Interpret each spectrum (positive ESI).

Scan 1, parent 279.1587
[149.0233, 1000] "C8H5O3+", [229.9238, 179], [239.9215, 61], [249.9026, 25], [279.1555, 23]
ID: Likely formula C16H22O4 ([M+H]+, ion C16H23O4+). Class: Benzene and substituted derivatives. Confidence 0.92. tR 15.8 min.
Possible structures for C16H22O4 [M+H]+ (probability): Dibutyl phthalate, CCCCOC(=O)c1ccccc1C(=O)OCCCC, p=30%; Diisobutyl phthalate, CC(C)COC(=O)c1ccccc1C(=O)OCC(C)C, p=8%; MEHP, CCCCC(CC)COC(=O)c1ccccc1C(=O)O, p=5%; Octyl hydrogen phthalate, CCCCCCCCOC(=O)c1ccccc1C(=O)O, p=5%; something else, p=52%

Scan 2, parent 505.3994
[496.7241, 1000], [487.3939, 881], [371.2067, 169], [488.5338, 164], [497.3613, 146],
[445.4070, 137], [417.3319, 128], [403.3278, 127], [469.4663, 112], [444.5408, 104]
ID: Best ion formula, uncertain: C30H53N2O4+. A better scan would help confirm this. Some main peaks are unassigned, so the spectrum may be mixed. tR 15.8 min.

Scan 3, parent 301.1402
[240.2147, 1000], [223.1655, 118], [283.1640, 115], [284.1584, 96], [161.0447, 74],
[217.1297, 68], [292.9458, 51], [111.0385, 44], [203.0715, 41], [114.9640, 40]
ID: Best ion formula, uncertain: C16H22NaO4+. A better scan would help confirm this. Some main peaks are unassigned, so the spectrum may be mixed. tR 15.8 min.

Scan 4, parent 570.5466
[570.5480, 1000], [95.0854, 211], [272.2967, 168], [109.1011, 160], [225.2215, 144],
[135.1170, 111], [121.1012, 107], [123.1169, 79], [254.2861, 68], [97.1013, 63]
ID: Fragments with one fitting formula: 135.1170 C10H15+, 123.1169 C9H15+, 121.1012 C9H13+, 109.1011 C8H13+, 97.1013 C7H13+, 95.0854 C7H11+. Formula: undetermined. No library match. tR 15.8 min.

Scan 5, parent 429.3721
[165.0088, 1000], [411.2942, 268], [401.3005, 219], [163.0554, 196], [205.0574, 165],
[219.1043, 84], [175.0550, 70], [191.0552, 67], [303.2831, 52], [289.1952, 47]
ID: Ion formula C29H49O2+; adduct and structure open. A better scan would help confirm this. Some main peaks are unassigned, so the spectrum may be mixed. tR 15.9 min.

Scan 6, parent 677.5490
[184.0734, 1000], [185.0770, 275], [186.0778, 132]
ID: Best ion formula, uncertain: C37H76N2O6P+. The selected precursor is its M+2 isotope peak. Confidence 0.55. tR 15.9 min.

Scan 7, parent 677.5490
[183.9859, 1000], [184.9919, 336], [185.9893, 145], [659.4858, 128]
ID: Reads as inorganic or metal-containing ion. Confidence 0.80. tR 15.9 min.

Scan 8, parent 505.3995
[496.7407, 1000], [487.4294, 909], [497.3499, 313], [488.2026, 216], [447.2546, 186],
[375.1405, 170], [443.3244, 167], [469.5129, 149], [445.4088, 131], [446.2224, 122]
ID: Best ion formula, uncertain: C30H53N2O4+. A better scan would help confirm this. Some main peaks are unassigned, so the spectrum may be mixed. tR 15.9 min.

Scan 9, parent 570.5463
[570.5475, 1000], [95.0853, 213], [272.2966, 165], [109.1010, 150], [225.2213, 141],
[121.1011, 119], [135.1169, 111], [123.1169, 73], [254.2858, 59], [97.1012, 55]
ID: Fragments with one fitting formula: 135.1169 C10H15+, 123.1169 C9H15+, 121.1011 C9H13+, 109.1010 C8H13+, 97.1012 C7H13+, 95.0853 C7H11+. Formula: undetermined. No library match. tR 16.0 min.

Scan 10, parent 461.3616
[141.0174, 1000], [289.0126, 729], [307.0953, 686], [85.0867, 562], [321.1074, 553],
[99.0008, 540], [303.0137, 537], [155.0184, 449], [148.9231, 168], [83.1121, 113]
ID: Ion formula C29H49O4+; adduct and structure open. A better scan would help confirm this. Some main peaks are unassigned, so the spectrum may be mixed. tR 16.0 min.

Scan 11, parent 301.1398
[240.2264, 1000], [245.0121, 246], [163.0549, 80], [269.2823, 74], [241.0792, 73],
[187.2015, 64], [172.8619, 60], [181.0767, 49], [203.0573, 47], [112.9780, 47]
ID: Ion formula C16H22NaO4+; adduct and structure open. This ion alone may not settle the call. Some main peaks are unassigned, so the spectrum may be mixed. tR 16.0 min.

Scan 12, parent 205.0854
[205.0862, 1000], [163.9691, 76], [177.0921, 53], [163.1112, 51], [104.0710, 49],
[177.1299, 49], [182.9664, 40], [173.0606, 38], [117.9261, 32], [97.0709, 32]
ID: Best ion formula, uncertain: C12H13O3+. A better scan would help confirm this. tR 16.0 min.

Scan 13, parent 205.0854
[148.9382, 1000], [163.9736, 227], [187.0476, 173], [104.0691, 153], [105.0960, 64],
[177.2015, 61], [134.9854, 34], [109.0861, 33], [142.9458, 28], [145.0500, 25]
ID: Best ion formula, uncertain: C12H13O3+. A better scan would help confirm this. Some main peaks are unassigned, so the spectrum may be mixed. tR 16.0 min.

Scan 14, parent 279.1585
[149.0233, 1000] "C8H5O3+", [229.9239, 116], [239.9214, 56]
ID: Likely formula C16H22O4 ([M+H]+, ion C16H23O4+). Class: Benzene and substituted derivatives. Confidence 0.92. tR 16.0 min.
Possible structures for C16H22O4 [M+H]+ (probability): Dibutyl phthalate, CCCCOC(=O)c1ccccc1C(=O)OCCCC, p=30%; Diisobutyl phthalate, CC(C)COC(=O)c1ccccc1C(=O)OCC(C)C, p=8%; MEHP, CCCCC(CC)COC(=O)c1ccccc1C(=O)O, p=5%; Octyl hydrogen phthalate, CCCCCCCCOC(=O)c1ccccc1C(=O)O, p=5%; something else, p=52%

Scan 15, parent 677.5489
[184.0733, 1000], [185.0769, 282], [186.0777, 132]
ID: Best ion formula, uncertain: C37H76N2O6P+. The selected precursor is its M+2 isotope peak. Confidence 0.59. tR 16.1 min.

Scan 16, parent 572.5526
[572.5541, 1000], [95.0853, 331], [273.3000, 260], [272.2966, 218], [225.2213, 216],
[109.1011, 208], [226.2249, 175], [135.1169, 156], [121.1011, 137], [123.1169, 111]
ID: Fragments with one fitting formula: 135.1169 C10H15+, 123.1169 C9H15+, 121.1011 C9H13+, 109.1011 C8H13+, 95.0853 C7H11+. Formula: undetermined. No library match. tR 16.2 min.

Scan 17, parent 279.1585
[149.0233, 1000] "C8H5O3+", [229.9236, 112], [239.9205, 48]
ID: Likely formula C16H22O4 ([M+H]+, ion C16H23O4+). Class: Benzene and substituted derivatives. Confidence 0.92. tR 16.2 min.
Possible structures for C16H22O4 [M+H]+ (probability): Dibutyl phthalate, CCCCOC(=O)c1ccccc1C(=O)OCCCC, p=30%; Diisobutyl phthalate, CC(C)COC(=O)c1ccccc1C(=O)OCC(C)C, p=8%; MEHP, CCCCC(CC)COC(=O)c1ccccc1C(=O)O, p=5%; Octyl hydrogen phthalate, CCCCCCCCOC(=O)c1ccccc1C(=O)O, p=5%; something else, p=52%

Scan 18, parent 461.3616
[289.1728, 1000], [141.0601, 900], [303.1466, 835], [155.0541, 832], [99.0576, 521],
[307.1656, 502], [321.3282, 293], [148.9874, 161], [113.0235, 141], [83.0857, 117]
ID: Ion formula C29H49O4+; adduct and structure open. A better scan would help confirm this. Some main peaks are unassigned, so the spectrum may be mixed. tR 16.3 min.

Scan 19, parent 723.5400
[540.4750, 1000] "C34H63NNaO2+", [664.4675, 439] "C36H68NNaO6P+", [146.9818, 121] "C2H5NaO4P+", [723.5421, 46] "precursor", [500.4831, 26],
[518.4927, 25]
ID: Tentatively the lipid SM 34:2;O2 (C39H77N2O6P, [M+Na]+). Confidence 0.55. tR 16.4 min.

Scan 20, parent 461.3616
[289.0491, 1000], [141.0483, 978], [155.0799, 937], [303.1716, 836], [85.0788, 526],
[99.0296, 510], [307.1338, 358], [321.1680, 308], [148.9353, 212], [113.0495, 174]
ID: Ion formula C29H49O4+; adduct and structure open. A better scan would help confirm this. Some main peaks are unassigned, so the spectrum may be mixed. tR 16.5 min.

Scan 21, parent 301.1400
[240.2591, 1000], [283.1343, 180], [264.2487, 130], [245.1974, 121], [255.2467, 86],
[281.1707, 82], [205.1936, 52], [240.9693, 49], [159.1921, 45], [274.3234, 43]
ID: Best ion formula, uncertain: C16H22NaO4+. A better scan would help confirm this. Some main peaks are unassigned, so the spectrum may be mixed. tR 16.6 min.

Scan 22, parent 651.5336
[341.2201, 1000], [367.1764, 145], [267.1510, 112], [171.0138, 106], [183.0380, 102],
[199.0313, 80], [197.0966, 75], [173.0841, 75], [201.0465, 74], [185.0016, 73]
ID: Ion formula C43H71O4+; adduct and structure open. A better scan would help confirm this. Some main peaks are unassigned, so the spectrum may be mixed. tR 16.7 min.

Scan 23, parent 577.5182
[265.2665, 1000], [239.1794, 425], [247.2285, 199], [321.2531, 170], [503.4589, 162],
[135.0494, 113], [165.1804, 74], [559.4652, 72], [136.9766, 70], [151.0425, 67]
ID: Ion formula C37H69O4+; adduct and structure open. A better scan would help confirm this. Some main peaks are unassigned, so the spectrum may be mixed. tR 16.7 min.

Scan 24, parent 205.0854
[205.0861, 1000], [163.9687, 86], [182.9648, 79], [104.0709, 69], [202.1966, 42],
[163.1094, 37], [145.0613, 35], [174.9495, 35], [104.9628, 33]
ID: Best ion formula, uncertain: C12H13O3+. A better scan would help confirm this. tR 16.9 min.

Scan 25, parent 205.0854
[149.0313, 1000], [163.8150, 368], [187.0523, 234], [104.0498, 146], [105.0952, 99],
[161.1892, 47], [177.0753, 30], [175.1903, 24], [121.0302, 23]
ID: Ion formula C12H13O3+; adduct and structure open. A better scan would help confirm this. Some main peaks are unassigned, so the spectrum may be mixed. tR 16.9 min.

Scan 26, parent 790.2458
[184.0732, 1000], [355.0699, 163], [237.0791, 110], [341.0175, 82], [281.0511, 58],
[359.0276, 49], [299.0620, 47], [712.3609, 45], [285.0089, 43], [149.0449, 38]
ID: Reads as siloxane background ion. Confidence 0.95. tR 17.1 min.

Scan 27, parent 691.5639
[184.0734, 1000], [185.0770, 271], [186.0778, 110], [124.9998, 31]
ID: Reads as inorganic or metal-containing ion. A better scan would help confirm this. Confidence 0.61. tR 17.1 min.

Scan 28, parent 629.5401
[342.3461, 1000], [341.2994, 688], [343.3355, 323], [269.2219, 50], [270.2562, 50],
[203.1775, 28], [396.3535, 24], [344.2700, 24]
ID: Best ion formula, uncertain: C41H71O4+. The selected precursor is its M+2 isotope peak. tR 17.1 min.

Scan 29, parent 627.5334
[341.3046, 1000] "C21H41O3+", [95.0853, 429] "C7H11+", [627.5345, 370] "precursor", [119.0854, 307] "C9H11+", [91.0538, 269] "C7H7+",
[203.1792, 261] "C15H23+", [133.1011, 245] "C10H13+", [109.1009, 232] "C8H13+", [105.0697, 203] "C8H9+", [93.0696, 154] "C7H9+"
ID: Best ion formula, uncertain: C41H71O4+. tR 17.3 min.

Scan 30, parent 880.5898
[524.3142, 1000], [184.0729, 527] "C5H15NO4P+", [478.3295, 373], [502.3271, 266], [283.9612, 252],
[526.3264, 213], [528.3438, 115] "C28H51NO6P+", [697.4404, 109], [525.3149, 105], [565.1236, 93]
ID: Best ion formula, uncertain: C45H87NO13P+. A better scan would help confirm this. Confidence 0.69. tR 17.3 min.

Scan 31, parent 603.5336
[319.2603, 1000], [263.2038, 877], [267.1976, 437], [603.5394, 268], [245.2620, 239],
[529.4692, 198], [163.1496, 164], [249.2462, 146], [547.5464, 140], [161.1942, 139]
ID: Best ion formula, uncertain: C39H71O4+. A better scan would help confirm this. Some main peaks are unassigned, so the spectrum may be mixed. tR 17.4 min.

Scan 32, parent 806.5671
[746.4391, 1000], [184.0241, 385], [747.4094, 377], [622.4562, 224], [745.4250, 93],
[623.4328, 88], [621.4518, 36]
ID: Best ion formula, uncertain: C46H81NO8P+. A better scan would help confirm this. Some main peaks are unassigned, so the spectrum may be mixed. tR 17.5 min.

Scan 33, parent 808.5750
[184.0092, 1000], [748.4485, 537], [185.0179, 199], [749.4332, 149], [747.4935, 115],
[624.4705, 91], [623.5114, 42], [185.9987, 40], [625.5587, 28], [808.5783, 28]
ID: Best ion formula, uncertain: C46H81NO8P+. The selected precursor is its M+2 isotope peak. tR 17.6 min.

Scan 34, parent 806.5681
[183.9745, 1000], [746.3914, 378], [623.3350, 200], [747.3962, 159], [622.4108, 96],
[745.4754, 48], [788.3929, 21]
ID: Best ion formula, uncertain: C46H81NO8P+. A better scan would help confirm this. Some main peaks are unassigned, so the spectrum may be mixed. tR 17.9 min.

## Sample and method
Organism: Homo sapiens
MS platform: LTQ Velos ETD
Method: LC-MS/MS lipidomics positive mode
Material: blood plasma
Clinical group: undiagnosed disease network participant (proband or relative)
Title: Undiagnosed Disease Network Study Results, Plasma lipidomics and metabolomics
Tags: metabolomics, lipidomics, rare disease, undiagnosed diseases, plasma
